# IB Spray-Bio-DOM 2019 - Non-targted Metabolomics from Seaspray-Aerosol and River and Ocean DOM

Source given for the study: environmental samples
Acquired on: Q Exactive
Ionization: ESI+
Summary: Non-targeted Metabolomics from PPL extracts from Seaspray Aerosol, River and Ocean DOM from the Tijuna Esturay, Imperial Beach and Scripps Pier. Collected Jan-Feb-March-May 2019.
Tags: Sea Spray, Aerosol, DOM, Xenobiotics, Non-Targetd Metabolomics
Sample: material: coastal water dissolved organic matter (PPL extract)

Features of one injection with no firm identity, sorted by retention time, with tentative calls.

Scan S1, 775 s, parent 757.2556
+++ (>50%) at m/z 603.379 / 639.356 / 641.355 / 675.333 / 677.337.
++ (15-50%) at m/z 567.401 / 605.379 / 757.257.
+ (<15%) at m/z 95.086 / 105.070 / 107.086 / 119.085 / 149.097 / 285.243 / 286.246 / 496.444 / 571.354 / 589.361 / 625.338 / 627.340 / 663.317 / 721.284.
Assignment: Small ions: 149.097 C10H13O+, 95.086 C7H11+.

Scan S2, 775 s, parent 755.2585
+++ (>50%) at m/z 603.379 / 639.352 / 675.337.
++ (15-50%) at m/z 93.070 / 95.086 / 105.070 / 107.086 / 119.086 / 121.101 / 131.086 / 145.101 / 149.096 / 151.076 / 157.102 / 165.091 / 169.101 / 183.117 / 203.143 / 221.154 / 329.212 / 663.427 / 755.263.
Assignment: Small ions: 169.101 C13H13+, 165.091 C10H13O2+, 157.102 C12H13+, 151.076 C9H11O2+, 149.096 C10H13O+, 145.101 C11H13+, 131.086 C10H11+, 121.101 C9H13+, 119.086 C9H11+, 107.086 C8H11+, 105.070 C8H9+, 95.086 C7H11+, 93.070 C7H9+.

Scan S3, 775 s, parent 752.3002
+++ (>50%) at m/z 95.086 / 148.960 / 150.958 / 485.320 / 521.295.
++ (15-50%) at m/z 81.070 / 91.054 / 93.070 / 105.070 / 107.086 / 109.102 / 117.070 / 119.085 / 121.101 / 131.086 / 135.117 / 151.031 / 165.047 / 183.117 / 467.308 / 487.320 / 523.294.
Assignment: Small ions: 135.117 C10H15+, 131.086 C10H11+, 121.101 C9H13+, 119.085 C9H11+, 117.070 C9H9+, 109.102 C8H13+, 107.086 C8H11+, 105.070 C8H9+, 95.086 C7H11+, 93.070 C7H9+, 91.054 C7H7+, 81.070 C6H9+. Possible markers: 91.054 (benzyl or tropylium).

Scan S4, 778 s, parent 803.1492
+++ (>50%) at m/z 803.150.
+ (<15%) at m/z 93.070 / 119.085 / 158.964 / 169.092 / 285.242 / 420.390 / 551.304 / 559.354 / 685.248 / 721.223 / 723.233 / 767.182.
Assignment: Small ions: 119.085 C9H11+, 93.070 C7H9+.

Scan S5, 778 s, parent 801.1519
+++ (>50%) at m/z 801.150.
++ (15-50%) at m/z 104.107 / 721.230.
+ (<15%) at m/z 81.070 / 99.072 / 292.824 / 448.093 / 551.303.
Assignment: Small ions: 104.107 C5H14NO+, 81.070 C6H9+. Possible markers: 104.107 (choline).

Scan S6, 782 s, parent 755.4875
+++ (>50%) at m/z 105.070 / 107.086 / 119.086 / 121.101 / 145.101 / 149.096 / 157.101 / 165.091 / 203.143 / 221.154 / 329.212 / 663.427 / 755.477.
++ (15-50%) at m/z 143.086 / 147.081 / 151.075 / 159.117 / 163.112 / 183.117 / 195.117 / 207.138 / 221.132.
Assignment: Ranked ion formulas (unconfirmed): C48H67O7+ (score 0.42, explains 100%). Small ions: 165.091 C10H13O2+, 163.112 C11H15O+, 159.117 C12H15+, 157.101 C12H13+, 151.075 C9H11O2+, 149.096 C10H13O+, 145.101 C11H13+, 143.086 C11H11+, 121.101 C9H13+, 119.086 C9H11+, 107.086 C8H11+, 105.070 C8H9+.

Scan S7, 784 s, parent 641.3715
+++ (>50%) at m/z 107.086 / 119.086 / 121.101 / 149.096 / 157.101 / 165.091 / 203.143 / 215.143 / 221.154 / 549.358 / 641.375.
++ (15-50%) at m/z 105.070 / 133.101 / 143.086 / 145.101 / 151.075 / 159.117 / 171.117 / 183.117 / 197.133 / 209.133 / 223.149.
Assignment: Small ions: 171.117 C13H15+, 165.091 C10H13O2+, 159.117 C12H15+, 157.101 C12H13+, 151.075 C9H11O2+, 149.096 C10H13O+, 145.101 C11H13+, 143.086 C11H11+, 133.101 C10H13+, 121.101 C9H13+, 119.086 C9H11+, 107.086 C8H11+, 105.070 C8H9+.

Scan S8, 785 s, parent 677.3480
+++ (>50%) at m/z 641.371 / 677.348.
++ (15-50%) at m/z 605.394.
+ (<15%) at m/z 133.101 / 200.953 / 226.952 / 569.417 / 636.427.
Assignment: Precursor loses HCl to 641.371. Small ions: 133.101 C10H13+.

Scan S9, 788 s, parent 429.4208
+++ (>50%) at m/z 276.269 [C19H34N+] / 429.421 [C29H53N2+ precursor].
++ (15-50%) at m/z 81.070 [C6H9+] / 95.086 [C7H11+] / 109.101 [C8H13+] / 149.133 [C11H17+] / 208.206 [C14H26N+].
+ (<15%) at m/z 79.054 / 84.081 [C5H10N+] / 93.070 [C7H9+] / 107.086 [C8H11+] / 121.101 [C9H13+] / 123.117 [C9H15+] / 135.117 [C10H15+] / 137.133 [C10H17+] / 138.128 [C9H16N+] / 140.143 [C9H18N+] / 154.159 [C10H20N+] / 205.195.
Assignment: Tentatively CC(C)=CCNCCCCN(CC=C(C)C)CC1C(C)=CCC2C(C)(C)CCCC12C or a related isomer (C29H52N2, [M+H]+).
Chance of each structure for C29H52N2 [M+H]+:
CC(C)=CCNCCCCN(CC=C(C)C)CC1C(C)=CCC2C(C)(C)CCCC12C (0.19)
CC(C)=CCCC(C)=CCCC(C)=CCNCCCCNCC=C(C)CCC=C(C)C (in silico) (0.10)
none of these (0.71)

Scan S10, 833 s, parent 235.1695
+++ (>50%) at m/z 235.170 [C15H23O2+ precursor].
++ (15-50%) at m/z 179.107 [C11H15O2+].
+ (<15%) at m/z 105.070 [C8H9+] / 113.964 / 119.085 [C9H11+] / 123.044 [C7H7O2+] / 131.085 [C10H11+] / 131.974 / 133.101 [C10H13+] / 145.102 [C11H13+] / 147.081 [C10H11O+] / 147.117 [C11H15+] / 151.076 [C9H11O2+] / 161.096 [C11H13O+] / 161.132 [C12H17+] / 163.075 [C10H11O2+] / 171.117 [C13H15+] / 175.112 [C12H15O+] / 189.091 / 189.128 [C13H17O+] / 217.122 / 217.159 [C15H21O+].
Assignment: C15H23O2+; most likely C15H22O2 as [M+H]+. No structure assigned.
Chance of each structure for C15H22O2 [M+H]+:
3,5-Ditert-butyl-4-hydroxybenzaldehyde, CC(C)(C)c1cc(C=O)cc(C(C)(C)C)c1O (0.16)
3,5-Di-tert-butylsalicylaldehyde, CC(C)(C)c1cc(C=O)c(O)c(C(C)(C)C)c1 (0.07)
Petasol, C=C(C)C1CC2(C)C(=CC1=O)CCC(O)C2C (0.05)
none of these (0.72)
